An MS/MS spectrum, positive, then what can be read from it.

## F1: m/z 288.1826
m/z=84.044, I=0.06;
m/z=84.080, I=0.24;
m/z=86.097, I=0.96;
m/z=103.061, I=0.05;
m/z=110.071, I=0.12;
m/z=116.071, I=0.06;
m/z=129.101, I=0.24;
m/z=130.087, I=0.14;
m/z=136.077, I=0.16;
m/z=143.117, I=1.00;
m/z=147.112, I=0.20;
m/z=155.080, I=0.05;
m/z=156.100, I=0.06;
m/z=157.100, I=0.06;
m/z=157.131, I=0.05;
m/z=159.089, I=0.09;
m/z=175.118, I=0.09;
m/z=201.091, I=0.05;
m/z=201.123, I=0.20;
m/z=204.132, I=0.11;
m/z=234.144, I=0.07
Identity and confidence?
Low-mass fragments fit 143.117 C7H15N2O+, 84.080 C5H10N+, 84.044 C4H6NO+. Often a marker: 84.080 (lysine or pipecolate immonium); isomers are possible. No confident formula. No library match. It comes off at 2.2 min.

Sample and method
Source: Mus musculus
Mass spectrometer: impact
Method: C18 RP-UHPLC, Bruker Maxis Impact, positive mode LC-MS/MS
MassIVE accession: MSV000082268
